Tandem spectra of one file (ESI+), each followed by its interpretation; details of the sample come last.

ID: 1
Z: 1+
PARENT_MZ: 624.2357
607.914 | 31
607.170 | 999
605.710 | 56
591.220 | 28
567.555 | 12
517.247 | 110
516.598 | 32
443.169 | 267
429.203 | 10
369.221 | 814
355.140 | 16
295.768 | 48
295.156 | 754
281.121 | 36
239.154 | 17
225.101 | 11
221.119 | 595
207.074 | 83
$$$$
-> Likely siloxane background ion. This scan alone may not settle the call. Retention 61.2 min.

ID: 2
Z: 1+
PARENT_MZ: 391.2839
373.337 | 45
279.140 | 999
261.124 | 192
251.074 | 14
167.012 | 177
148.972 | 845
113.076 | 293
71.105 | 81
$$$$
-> Best ion formula, uncertain: C24H39O4+. This scan alone may not settle the call. Much of the strong signal is not assigned to this ion. Retention 61.1 min.

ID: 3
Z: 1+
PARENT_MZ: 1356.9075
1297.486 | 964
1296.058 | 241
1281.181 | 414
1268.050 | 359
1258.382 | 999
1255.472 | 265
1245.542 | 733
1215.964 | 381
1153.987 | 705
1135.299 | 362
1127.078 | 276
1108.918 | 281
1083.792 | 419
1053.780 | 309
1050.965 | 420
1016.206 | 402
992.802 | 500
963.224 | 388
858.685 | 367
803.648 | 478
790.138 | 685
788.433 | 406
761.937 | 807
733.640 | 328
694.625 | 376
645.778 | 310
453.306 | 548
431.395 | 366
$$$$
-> Best ion formula, uncertain: C68H130N3O23+. This ion alone may not settle the call. Retention 60.6 min.

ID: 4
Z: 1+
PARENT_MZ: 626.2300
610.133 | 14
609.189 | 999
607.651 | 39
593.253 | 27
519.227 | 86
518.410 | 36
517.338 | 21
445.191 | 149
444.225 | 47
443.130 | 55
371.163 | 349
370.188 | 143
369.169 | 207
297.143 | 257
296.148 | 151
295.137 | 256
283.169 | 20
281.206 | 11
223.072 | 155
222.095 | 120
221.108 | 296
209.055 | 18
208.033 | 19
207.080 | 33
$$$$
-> Likely siloxane background ion. This scan alone may not settle the call. Retention 61.2 min.

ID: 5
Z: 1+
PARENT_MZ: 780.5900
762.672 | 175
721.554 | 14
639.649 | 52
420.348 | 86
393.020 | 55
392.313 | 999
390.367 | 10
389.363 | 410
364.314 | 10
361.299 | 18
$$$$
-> Best ion formula, uncertain: C45H83NO7P+. Retention 60.9 min.

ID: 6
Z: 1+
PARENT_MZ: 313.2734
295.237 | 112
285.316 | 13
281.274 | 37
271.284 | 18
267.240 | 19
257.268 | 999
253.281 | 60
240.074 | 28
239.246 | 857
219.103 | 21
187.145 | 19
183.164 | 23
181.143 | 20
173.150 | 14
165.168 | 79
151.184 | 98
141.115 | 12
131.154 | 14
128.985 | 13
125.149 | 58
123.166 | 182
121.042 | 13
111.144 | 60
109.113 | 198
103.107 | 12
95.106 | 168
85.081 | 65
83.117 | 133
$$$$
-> Composition C19H37O3+; not identified further. This scan alone may not settle the call. Much of the strong signal is not assigned to this ion. Retention 61.0 min.

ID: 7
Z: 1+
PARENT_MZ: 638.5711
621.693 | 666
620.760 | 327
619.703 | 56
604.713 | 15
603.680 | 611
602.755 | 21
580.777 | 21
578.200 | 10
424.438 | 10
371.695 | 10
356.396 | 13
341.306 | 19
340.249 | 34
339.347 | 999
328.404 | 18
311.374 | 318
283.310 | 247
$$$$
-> Best ion formula, uncertain: C39H76NO5+. Much of the strong signal is not assigned to this ion. Retention 61.3 min.

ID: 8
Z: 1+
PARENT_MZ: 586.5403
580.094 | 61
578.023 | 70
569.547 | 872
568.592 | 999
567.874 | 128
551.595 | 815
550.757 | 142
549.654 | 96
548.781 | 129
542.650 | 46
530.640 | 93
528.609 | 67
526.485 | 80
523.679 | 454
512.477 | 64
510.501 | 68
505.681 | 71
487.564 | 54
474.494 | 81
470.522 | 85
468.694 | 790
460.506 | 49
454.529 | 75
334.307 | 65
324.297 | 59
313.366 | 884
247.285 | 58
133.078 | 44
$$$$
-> Best ion formula, uncertain: C35H72NO5+. This scan alone may not settle the call. Much of the strong signal is not assigned to this ion. Retention 60.7 min.

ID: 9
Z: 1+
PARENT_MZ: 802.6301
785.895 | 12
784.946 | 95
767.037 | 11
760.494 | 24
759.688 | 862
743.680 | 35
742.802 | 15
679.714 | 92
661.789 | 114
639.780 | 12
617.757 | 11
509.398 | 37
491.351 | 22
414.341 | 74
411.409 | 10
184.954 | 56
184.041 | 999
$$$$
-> Composition C45H89NO8P+; not identified further. This scan alone may not settle the call. Retention 60.8 min.

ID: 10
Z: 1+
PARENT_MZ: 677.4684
677.467 | 21 [precursor]
621.405 | 263 [C39H58O4P+ loss of C4H8]
565.342 | 999 [C35H50O4P+ loss of C8H16]
509.280 | 198 [C31H42O4P+ loss of C12H24]
495.264 | 23
453.217 | 11
439.202 | 121 [C26H32O4P+]
383.140 | 30
$$$$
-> Best ion formula, uncertain: C43H66O4P+. Retention 61.2 min.

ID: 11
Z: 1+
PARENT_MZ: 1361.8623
1361.860 | 999 [precursor]
1159.784 | 12
1158.780 | 50 [C60H113NNaO18+]
997.732 | 27
996.729 | 130
730.234 | 7
388.120 | 10
$$$$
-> Likely formula C68H126N2O23 ([M+Na]+, ion C68H126N2NaO23+). Retention 60.5 min.
Candidates for C68H126N2O23 [M+Na]+, with the chance of each: Gb4Cer d18:1/24:0, CCCCCCCCCCCCCC=CC(O)C(COC1OC(CO)C(OC2OC(CO)C(OC3OC(CO)C(O)C(OC4OC(CO)C(O)C(O)C4NC(C)=O)C3O)C(O)C2O)C(O)C1O)NC(=O)CCCCCCCCCCCCCCCCCCCCCCC (12%); not listed (88%)

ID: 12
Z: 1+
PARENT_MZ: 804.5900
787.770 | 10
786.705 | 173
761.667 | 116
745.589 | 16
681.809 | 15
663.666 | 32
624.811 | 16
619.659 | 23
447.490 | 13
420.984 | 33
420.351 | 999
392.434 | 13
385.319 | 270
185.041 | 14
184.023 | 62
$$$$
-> Composition C47H83NO7P+; not identified further. This scan alone may not settle the call. Retention 60.9 min.

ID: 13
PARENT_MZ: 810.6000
810.597 | 236 [precursor]
751.520 | 303
627.531 | 410 [C41H71O4+ loss of C5H14NO4P]
605.549 | 152 [C39H73O4+]
467.252 | 17
207.997 | 17
185.077 | 11
184.073 | 999 [C5H15NO4P+]
146.981 | 340
125.000 | 15
$$$$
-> Likely formula C46H84NO8P ([M+H]+, ion C46H85NO8P+). Class: Glycerophospholipids. This scan alone may not settle the call. Retention 60.7 min.

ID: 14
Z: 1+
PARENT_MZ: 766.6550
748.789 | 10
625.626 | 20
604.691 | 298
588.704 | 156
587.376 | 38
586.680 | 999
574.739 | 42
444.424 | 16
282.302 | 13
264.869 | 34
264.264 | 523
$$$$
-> Composition C46H88NO7+; not identified further. This scan alone may not settle the call. Much of the strong signal is not assigned to this ion. Retention 61.1 min.

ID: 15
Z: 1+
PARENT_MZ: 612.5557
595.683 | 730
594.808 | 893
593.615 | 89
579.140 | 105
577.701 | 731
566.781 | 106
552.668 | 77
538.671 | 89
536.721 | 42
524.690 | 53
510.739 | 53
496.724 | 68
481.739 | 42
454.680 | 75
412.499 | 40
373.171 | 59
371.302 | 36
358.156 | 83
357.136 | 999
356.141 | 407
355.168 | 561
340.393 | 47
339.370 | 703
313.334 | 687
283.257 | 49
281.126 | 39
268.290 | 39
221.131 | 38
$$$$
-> Best ion formula, uncertain: C37H74NO5+. Much of the strong signal is not assigned to this ion. Retention 60.9 min.

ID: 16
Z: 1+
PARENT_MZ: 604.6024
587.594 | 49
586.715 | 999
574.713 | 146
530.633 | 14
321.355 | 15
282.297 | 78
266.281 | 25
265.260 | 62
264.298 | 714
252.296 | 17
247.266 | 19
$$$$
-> Composition C40H78NO2+; not identified further. This scan alone may not settle the call. Much of the strong signal is not assigned to this ion. Retention 61.2 min.

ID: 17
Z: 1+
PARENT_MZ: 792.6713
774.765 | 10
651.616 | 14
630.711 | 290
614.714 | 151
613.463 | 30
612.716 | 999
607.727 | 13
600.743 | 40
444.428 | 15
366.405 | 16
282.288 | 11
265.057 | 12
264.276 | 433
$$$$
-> Best ion formula, uncertain: C48H90NO7+. Much of the strong signal is not assigned to this ion. Retention 61.1 min.

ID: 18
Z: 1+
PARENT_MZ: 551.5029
551.502 | 999 [precursor]
495.264 | 109
439.202 | 52
383.139 | 10
267.266 | 6
239.236 | 258 [C16H31O+]
221.226 | 47 [C16H29+]
211.205 | 13
179.179 | 11
165.163 | 22 [C12H21+]
151.148 | 38 [C11H19+]
139.148 | 10
137.132 | 89 [C10H17+]
125.132 | 29 [C9H17+]
123.117 | 172 [C9H15+]
111.117 | 50 [C8H15+]
109.101 | 295 [C8H13+]
99.117 | 9
99.080 | 10
97.101 | 126 [C7H13+]
95.085 | 388 [C7H11+]
93.069 | 6
$$$$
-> Composition C35H67O4+; not identified further. Class: Glycerolipids. Retention 60.8 min.

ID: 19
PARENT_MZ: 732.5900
715.739 | 21
714.691 | 253
713.688 | 179
591.670 | 467
394.309 | 450
393.329 | 999
392.353 | 788 [C25H46NO2+]
365.373 | 11
341.331 | 92
340.323 | 220
339.331 | 162
184.049 | 223
$$$$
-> Best ion formula, uncertain: C41H83NO7P+. Class: Glycerophospholipids. Retention 61.0 min.

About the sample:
Sample origin: Homo sapiens
MS platform: LTQ Orbitrap Velos
Preparation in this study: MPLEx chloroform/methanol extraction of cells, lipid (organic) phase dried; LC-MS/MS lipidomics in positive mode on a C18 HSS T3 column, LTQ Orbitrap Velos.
Sample: treatment: icMERS-CoV infection; method: lipidomics LC-MS/MS, HSST3 column, positive mode; material: primary lung fibroblasts; time: 0 h
Title: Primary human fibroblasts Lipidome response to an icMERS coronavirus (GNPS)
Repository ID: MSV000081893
